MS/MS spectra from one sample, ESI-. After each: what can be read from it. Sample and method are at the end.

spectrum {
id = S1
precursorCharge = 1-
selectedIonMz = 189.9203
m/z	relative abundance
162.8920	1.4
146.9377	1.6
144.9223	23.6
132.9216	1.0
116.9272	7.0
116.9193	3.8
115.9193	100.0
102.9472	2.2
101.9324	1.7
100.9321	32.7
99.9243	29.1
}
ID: Likely inorganic or metal-containing ion. Confidence 0.80. Retention 6.9 min. Collision energy 21.5.

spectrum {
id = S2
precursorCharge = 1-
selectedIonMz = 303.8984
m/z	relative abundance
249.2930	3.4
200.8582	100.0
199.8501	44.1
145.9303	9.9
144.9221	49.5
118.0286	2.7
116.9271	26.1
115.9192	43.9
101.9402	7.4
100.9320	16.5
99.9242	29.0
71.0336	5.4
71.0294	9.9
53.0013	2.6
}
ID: Likely inorganic or metal-containing ion. Confidence 0.80. Retention 6.9 min. Collision energy 21.5.

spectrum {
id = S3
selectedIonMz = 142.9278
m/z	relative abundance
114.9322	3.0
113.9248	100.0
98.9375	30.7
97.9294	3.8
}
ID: Likely inorganic or metal-containing ion. This scan alone may not settle the call. Confidence 0.78. Retention 6.9 min. Collision energy 21.5.

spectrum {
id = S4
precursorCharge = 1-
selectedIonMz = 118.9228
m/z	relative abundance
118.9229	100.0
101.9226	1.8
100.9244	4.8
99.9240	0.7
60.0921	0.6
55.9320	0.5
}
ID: Likely inorganic or metal-containing ion. Confidence 0.80. Retention 7.0 min. Collision energy 21.5.

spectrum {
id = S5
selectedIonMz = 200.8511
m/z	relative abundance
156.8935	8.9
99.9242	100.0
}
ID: Likely inorganic or metal-containing ion. This scan alone may not settle the call. Confidence 0.78. The spectrum may be mixed. Retention 7.0 min. Collision energy 21.5.

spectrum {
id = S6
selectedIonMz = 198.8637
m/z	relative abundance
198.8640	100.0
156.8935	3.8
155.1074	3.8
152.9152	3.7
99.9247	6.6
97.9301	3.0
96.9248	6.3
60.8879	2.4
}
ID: Likely inorganic or metal-containing ion. Confidence 0.80. Retention 7.0 min. Collision energy 21.5.

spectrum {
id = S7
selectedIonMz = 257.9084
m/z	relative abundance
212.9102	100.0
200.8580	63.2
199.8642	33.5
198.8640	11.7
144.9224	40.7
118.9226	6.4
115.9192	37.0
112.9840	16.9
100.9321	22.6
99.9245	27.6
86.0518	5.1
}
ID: Likely inorganic or metal-containing ion. Confidence 0.80. Retention 7.0 min. Collision energy 21.5.

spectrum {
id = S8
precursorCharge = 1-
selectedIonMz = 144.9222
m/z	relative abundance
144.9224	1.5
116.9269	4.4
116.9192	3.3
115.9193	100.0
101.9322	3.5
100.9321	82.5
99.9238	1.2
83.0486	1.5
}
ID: Likely inorganic or metal-containing ion. Confidence 0.80. Retention 7.0 min. Collision energy 21.5.

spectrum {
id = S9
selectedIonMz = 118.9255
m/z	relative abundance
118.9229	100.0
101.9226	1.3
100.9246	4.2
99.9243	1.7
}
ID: Likely inorganic or metal-containing ion. Confidence 0.80. Retention 7.0 min. Collision energy 21.5.

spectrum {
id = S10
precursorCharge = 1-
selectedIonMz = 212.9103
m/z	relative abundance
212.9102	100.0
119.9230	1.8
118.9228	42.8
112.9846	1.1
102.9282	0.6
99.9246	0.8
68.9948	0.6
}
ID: Likely inorganic or metal-containing ion. Confidence 0.80. Retention 7.0 min. Collision energy 21.5.

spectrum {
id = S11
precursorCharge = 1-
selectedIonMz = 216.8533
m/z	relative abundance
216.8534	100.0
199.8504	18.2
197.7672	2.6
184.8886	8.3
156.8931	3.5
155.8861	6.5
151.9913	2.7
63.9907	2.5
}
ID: Likely inorganic or metal-containing ion. Confidence 0.80. Retention 7.0 min. Collision energy 21.5.

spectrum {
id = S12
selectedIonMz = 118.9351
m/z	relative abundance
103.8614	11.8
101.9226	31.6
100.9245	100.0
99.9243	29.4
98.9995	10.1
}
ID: Likely inorganic or metal-containing ion. This scan alone may not settle the call. Confidence 0.78. The spectrum may be mixed. Retention 7.1 min. Collision energy 21.5.

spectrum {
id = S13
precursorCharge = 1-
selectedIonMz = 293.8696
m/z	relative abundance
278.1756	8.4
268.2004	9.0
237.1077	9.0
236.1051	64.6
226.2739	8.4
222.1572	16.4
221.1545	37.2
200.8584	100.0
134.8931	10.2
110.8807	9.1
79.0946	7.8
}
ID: Likely inorganic or metal-containing ion. Confidence 0.80. Retention 7.1 min. Collision energy 21.5.

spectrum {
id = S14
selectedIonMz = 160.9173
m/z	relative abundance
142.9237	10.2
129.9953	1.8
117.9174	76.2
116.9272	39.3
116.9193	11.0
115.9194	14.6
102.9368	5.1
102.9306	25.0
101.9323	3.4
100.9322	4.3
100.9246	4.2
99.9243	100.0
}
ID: Likely inorganic or metal-containing ion. Confidence 0.80. The spectrum may be mixed. Retention 7.1 min. Collision energy 21.5.

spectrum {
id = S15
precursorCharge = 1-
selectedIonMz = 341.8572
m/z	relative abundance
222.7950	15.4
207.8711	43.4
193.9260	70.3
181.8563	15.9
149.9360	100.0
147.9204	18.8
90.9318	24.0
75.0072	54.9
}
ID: Likely inorganic or metal-containing ion. Confidence 0.80. Retention 7.1 min. Collision energy 21.5.

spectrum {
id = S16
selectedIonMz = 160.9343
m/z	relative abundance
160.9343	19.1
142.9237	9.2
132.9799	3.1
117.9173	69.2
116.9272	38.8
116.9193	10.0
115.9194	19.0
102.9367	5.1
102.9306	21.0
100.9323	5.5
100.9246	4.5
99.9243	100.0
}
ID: Likely inorganic or metal-containing ion. Confidence 0.80. The spectrum may be mixed. Retention 7.1 min. Collision energy 21.5.

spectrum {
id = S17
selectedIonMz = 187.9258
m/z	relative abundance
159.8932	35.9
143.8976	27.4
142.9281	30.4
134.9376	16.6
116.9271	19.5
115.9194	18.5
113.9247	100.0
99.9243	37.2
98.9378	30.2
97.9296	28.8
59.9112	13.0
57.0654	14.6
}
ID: Likely inorganic or metal-containing ion. Confidence 0.80. Retention 7.1 min. Collision energy 21.5.

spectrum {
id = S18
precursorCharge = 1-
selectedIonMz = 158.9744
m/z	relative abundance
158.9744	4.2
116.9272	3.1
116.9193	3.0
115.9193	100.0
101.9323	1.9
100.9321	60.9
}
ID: Likely inorganic or metal-containing ion. Confidence 0.80. Retention 7.1 min. Collision energy 21.5.

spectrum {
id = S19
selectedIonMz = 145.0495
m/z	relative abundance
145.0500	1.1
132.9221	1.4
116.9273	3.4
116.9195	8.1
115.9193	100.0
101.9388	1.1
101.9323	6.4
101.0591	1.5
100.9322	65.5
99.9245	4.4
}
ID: Likely inorganic or metal-containing ion. Confidence 0.80. The spectrum may be mixed. Retention 7.1 min. Collision energy 21.5.

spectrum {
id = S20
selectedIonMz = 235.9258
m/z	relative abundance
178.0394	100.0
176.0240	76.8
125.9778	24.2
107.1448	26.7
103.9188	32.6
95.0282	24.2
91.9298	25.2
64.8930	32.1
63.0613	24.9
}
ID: Likely inorganic or metal-containing ion. This scan alone may not settle the call. Confidence 0.78. Retention 7.1 min. Collision energy 21.5.

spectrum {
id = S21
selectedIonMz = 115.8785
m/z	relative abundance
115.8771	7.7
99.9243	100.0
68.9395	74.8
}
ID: Likely inorganic or metal-containing ion. This scan alone may not settle the call. Confidence 0.78. The spectrum may be mixed. Retention 7.1 min. Collision energy 21.5.

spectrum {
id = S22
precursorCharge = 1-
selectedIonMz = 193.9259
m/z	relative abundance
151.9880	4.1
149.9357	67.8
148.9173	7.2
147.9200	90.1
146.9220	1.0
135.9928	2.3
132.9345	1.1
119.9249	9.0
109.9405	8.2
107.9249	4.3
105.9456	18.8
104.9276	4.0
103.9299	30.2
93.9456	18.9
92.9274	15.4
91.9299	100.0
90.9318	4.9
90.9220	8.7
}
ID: Likely inorganic or metal-containing ion. Confidence 0.80. Retention 7.1 min. Collision energy 21.5.

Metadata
Species: Solanum lycopersicum
Mass spectrometer: Thermo Q Exactive Plus Orbitrap
Material: roots
Strain: Moneymaker
Extract: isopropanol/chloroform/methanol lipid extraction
Treatment: control (no waterlogging)
Method: C30 reversed phase, negative mode
Data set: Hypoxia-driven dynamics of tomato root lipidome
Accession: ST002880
